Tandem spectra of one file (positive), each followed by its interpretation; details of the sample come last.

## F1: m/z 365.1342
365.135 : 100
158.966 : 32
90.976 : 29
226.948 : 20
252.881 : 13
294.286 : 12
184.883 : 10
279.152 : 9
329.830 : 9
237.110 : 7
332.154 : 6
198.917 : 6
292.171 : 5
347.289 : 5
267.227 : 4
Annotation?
Ion formula probably C20H22NaO5+. This scan alone may not settle the call. Some main peaks are unassigned, so the spectrum may be mixed. Observed at 558 s.

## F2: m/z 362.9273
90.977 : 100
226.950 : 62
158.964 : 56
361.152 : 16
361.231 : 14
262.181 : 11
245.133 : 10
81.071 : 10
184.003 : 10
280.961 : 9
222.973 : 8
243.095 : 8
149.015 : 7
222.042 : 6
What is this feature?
Reads as inorganic or metal-containing ion. (p = 0.80). Observed at 574 s.

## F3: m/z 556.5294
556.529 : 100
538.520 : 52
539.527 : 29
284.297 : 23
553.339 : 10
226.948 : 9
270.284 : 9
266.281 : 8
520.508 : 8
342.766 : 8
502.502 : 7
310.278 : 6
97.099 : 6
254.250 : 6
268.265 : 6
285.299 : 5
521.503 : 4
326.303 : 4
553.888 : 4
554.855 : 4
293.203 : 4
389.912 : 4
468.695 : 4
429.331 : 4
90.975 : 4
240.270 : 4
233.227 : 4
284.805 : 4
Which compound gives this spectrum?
A weak lead: Cer 34:0;O3, C34H69NO4, [M+H]+. (p = 0.58). Observed at 554 s.
Peaks:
- m/z 233.227 C17H29+
- m/z 240.270 C16H34N+
- m/z 254.250 C16H32NO+
- m/z 268.265 C17H34NO+
- m/z 284.297 C18H38NO+
- m/z 326.303 C20H40NO2+
- m/z 502.502 C34H64NO+ (loss of 3 H2O)
- m/z 520.508 C34H66NO2+ (loss of 2 H2O)
- m/z 538.520 C34H68NO3+ (loss of H2O)
- m/z 556.529 precursor

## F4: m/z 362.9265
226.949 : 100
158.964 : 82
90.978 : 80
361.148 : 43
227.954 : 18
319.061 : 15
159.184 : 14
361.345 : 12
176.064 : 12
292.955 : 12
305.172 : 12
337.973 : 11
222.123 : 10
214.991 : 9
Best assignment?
Reads as inorganic or metal-containing ion. (p = 0.80). Observed at 573 s.

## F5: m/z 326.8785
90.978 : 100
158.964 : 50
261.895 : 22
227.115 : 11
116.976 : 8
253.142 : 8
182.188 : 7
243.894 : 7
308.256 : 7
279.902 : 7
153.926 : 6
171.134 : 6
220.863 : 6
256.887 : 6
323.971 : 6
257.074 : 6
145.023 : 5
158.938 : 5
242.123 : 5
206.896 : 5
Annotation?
Probably not a sample metabolite as such: salt cluster ion, C2H6O6Cl2Na4K+. (p = 0.97). Observed at 554 s.

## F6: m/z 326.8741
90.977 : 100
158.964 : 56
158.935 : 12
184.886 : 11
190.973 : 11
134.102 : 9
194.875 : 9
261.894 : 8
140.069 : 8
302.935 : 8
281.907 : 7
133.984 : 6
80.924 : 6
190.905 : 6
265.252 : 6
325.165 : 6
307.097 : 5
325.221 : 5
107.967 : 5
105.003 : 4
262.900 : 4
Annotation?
Reads as inorganic or metal-containing ion. (p = 0.80). Observed at 553 s.

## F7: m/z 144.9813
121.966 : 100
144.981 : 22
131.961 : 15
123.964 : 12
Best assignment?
Reads as inorganic or metal-containing ion. (p = 0.80). Observed at 564 s.

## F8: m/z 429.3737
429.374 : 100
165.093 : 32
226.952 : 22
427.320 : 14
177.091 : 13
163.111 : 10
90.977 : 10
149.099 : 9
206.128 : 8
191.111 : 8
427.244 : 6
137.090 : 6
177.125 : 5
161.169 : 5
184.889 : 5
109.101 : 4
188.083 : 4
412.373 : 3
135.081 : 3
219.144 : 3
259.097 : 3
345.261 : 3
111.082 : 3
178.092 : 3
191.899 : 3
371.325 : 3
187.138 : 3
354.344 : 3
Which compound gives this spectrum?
Ion formula probably C29H49O2+. Observed at 544 s.

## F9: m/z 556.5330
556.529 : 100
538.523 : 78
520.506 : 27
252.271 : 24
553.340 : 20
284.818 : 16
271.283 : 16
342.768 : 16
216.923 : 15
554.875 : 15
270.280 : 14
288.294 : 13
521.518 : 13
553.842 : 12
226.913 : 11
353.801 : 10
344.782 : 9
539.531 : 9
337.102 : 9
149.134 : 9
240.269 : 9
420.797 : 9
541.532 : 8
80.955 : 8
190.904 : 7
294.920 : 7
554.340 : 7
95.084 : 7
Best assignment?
A weak lead: Cer 34:0;O3, C34H69NO4, [M+H]+. Observed at 549 s.

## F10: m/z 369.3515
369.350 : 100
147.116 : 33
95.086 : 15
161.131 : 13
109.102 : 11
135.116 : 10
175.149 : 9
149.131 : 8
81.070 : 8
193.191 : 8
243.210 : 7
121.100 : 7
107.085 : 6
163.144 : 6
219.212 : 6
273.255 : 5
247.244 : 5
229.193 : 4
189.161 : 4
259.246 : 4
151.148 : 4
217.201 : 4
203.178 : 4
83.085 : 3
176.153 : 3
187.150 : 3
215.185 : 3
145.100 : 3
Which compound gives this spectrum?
[M+H-2H2O]+ of C27H48O2; a weak lead is 5-beta-cholestan-3-beta,6-beta-diol, CC(C)CCCC(C)C1CCC2C3CC(O)C4CC(O)CCC4(C)C3CCC12C or something close to it. (p = 0.65). Observed at 570 s.
Peaks:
- m/z 81.070 C6H9+
- m/z 83.085 C6H11+
- m/z 95.086 C7H11+
- m/z 107.085 C8H11+
- m/z 109.102 C8H13+
- m/z 135.116 C10H15+
- m/z 147.116 C11H15+
- m/z 149.131 C11H17+
- m/z 151.148 C11H19+
- m/z 175.149 C13H19+ (loss of C14H26)
- m/z 187.150 C14H19+ (loss of C13H26)
- m/z 203.178 C15H23+ (loss of C12H22)
- m/z 219.212 C16H27+ (loss of C11H18)
- m/z 243.210 C18H27+ (loss of C9H18)
- m/z 247.244 C18H31+ (loss of C9H14)
- m/z 369.350 precursor
Structure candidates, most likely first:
- Cholesterol, CC(C)CCCC(C)C1CCC2C3CC=C4CC(O)CCC4(C)C3CCC12C as [M+H-H2O]+ 0.30
- 5-beta-cholestan-3-beta,6-beta-diol, CC(C)CCCC(C)C1CCC2C3CC(O)C4CC(O)CCC4(C)C3CCC12C as [M+H-2H2O]+ 0.05
- other 0.65

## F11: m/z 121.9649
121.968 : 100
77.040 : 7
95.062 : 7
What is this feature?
Reads as inorganic or metal-containing ion. This scan alone may not settle the call. (p = 0.60). Observed at 565 s.

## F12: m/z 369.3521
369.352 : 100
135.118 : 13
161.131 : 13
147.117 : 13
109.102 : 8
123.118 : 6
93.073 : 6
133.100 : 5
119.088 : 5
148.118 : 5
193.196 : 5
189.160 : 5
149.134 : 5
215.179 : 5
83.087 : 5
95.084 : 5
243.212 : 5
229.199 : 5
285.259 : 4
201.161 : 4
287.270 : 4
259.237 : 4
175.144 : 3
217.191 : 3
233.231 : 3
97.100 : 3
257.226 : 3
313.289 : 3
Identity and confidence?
Ion formula C27H45+; adduct and structure open. Observed at 569 s.

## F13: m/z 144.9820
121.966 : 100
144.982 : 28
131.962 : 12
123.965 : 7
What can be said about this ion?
Reads as inorganic or metal-containing ion. (p = 0.80). Observed at 571 s.

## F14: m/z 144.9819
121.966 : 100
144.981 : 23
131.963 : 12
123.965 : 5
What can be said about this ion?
Reads as inorganic or metal-containing ion. (p = 0.80). Observed at 548 s.

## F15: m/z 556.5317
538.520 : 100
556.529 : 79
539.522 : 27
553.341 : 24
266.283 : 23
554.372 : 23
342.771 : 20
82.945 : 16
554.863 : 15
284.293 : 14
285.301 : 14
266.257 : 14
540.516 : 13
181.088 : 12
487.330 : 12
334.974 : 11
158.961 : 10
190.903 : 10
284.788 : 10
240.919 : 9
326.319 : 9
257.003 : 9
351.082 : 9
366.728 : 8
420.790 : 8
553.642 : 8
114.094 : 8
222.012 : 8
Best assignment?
Probably Cer 34:0;O3, C34H69NO4, as [M+H]+. Observed at 559 s.

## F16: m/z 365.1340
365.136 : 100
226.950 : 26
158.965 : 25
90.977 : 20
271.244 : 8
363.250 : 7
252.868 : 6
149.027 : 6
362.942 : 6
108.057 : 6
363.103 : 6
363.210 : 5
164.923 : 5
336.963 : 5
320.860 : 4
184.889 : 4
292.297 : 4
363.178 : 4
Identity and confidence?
Ion formula probably C20H22NaO5+. This scan alone may not settle the call. Observed at 565 s.

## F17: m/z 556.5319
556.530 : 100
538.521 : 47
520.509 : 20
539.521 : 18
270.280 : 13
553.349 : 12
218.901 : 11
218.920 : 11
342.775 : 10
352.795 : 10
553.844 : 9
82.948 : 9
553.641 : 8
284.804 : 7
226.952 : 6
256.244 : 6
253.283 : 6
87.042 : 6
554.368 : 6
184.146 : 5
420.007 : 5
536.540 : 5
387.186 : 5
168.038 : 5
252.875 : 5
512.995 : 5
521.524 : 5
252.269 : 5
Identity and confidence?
Ion formula probably C34H70NO4+. Observed at 550 s.

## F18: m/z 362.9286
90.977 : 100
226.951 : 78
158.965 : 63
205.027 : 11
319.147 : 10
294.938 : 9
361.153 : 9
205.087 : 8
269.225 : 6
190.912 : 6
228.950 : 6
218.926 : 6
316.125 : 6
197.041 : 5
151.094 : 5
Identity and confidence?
Reads as inorganic or metal-containing ion. (p = 0.80). Observed at 578 s.

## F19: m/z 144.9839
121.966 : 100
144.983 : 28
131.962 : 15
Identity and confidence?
Ion formula probably C5H2N2NaS+. This scan alone may not settle the call. Some main peaks are unassigned, so the spectrum may be mixed. Observed at 544 s.

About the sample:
Organism or sample type: Homo sapiens
Acquired on: impact
Study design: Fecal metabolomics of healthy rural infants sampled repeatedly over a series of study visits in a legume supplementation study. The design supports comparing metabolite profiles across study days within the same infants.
Run details: clinical group: healthy; material: feces; method: C18 reverse phase, ESI positive, Maxis Impact HD; extract: ethanol-water (9:1); time: day 24
Title: Malawi Legume Study
